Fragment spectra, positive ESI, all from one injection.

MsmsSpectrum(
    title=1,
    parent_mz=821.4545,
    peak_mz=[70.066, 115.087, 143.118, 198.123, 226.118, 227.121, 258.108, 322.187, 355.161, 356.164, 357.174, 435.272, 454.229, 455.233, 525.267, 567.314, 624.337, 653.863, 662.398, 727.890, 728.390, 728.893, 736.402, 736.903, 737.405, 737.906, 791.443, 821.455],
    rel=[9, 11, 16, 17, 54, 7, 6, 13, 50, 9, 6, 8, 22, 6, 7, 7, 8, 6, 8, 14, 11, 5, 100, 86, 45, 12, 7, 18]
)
By mass alone: 115.087 C5H11N2O+, 70.066 C4H8N+. No confident formula. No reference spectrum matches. RT = 4.4 min

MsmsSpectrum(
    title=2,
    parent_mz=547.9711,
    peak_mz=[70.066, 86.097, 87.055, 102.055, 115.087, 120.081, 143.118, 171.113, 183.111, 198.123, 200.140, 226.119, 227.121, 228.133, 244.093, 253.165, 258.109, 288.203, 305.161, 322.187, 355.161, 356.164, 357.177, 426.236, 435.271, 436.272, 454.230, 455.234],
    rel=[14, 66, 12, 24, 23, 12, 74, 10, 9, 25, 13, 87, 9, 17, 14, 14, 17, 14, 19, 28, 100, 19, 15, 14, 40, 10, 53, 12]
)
By mass alone: 120.081 C8H10N+, 115.087 C5H11N2O+, 102.055 C4H8NO2+, 87.055 C3H7N2O+, 86.097 C5H12N+, 70.066 C4H8N+. No confident formula. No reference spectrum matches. RT = 4.4 min

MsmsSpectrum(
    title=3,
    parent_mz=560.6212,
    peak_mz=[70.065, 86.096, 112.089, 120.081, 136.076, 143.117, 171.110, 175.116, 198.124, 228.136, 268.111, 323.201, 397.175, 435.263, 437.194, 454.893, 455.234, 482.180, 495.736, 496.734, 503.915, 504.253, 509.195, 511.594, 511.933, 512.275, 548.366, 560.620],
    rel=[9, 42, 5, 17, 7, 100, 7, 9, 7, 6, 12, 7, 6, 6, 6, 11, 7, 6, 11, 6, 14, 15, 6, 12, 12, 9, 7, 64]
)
By mass alone: 120.081 C8H10N+, 86.096 C5H12N+, 70.065 C4H8N+. No confident formula. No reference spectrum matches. RT = 4.4 min

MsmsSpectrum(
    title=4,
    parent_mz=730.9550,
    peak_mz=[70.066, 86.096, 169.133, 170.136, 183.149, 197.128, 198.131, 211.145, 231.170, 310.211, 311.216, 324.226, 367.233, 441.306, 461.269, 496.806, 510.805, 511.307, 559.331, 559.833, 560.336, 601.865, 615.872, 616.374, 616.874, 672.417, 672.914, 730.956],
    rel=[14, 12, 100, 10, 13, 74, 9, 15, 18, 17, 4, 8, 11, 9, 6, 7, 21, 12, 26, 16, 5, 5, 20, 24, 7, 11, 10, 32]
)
By mass alone: 86.096 C5H12N+, 70.066 C4H8N+. No confident formula. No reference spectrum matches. RT = 4.6 min

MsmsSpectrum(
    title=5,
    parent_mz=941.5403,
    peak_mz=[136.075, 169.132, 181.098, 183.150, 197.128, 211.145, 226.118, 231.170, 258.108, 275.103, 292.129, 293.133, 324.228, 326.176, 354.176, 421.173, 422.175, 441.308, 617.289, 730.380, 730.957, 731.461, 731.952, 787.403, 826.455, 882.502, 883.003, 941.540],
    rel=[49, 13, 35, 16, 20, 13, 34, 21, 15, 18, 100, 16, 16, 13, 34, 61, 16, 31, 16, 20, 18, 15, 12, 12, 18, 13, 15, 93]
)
No confident formula. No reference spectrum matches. RT = 4.6 min

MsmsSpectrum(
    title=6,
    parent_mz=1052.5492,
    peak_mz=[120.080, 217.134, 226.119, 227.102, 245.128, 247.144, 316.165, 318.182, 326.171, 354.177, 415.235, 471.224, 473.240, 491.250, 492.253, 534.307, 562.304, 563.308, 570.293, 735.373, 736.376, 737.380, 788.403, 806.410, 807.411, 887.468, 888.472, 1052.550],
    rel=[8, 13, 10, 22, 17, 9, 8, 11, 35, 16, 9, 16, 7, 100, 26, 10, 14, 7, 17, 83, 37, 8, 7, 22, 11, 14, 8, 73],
    annotation=["C8H10N+", "C13H17N2O+", "C10H16N3O3+", "", "C14H17N2O2+", "C14H19N2O2+", "C17H22N3O3+", "", "", "", "", "", "", "", "", "", "", "", "", "", "", "", "", "", "", "", "", "C55H74N9O12+ (precursor)"]
)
[M+H]+ of C55H73N9O12; a weak lead is CC(NC(=O)C(NC(=O)C(N)Cc1ccccc1)C(C)C)C(=O)N1CCCC1C(=O)NC(Cc1ccccc1)C(=O)N1CCCC1C(=O)NC(CCC(=O)O)C(=O)NC(C(=O)NC(Cc1ccccc1)C(=O)O)C(C)C or something close to it. Likely class: Carboxylic acids and derivatives. (p = 0.67). RT = 4.7 min.
Candidates for C55H73N9O12 [M+H]+, with the chance of each: CC(NC(=O)C(NC(=O)C(N)Cc1ccccc1)C(C)C)C(=O)N1CCCC1C(=O)NC(Cc1ccccc1)C(=O)N1CCCC1C(=O)NC(CCC(=O)O)C(=O)NC(C(=O)NC(Cc1ccccc1)C(=O)O)C(C)C: 67%; none of these: 33%

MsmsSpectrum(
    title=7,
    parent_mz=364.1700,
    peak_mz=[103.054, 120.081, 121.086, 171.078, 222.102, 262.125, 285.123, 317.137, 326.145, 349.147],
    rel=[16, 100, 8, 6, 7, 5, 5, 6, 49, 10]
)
By mass alone: 120.081 C8H10N+, 103.054 C8H7+. No confident formula. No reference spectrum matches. RT = 4.7 min

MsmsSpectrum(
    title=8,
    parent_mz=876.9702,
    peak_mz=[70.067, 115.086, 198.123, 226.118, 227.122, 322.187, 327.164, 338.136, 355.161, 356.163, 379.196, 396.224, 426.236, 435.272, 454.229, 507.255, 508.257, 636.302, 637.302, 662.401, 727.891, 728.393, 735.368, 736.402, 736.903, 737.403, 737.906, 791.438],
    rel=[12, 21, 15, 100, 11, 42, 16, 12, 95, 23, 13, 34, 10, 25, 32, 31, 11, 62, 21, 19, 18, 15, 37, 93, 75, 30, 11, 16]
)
By mass alone: 115.086 C5H11N2O+. No confident formula. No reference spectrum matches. RT = 4.7 min

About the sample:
Source given for the study: food metagenome
Acquired on: maXis
Preparation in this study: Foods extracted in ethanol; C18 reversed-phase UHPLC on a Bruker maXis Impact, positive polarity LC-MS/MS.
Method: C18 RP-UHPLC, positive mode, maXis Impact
Material: food
Dose: 10x dilution
Extract: ethanol
Title: FOOD Project - Plate 1
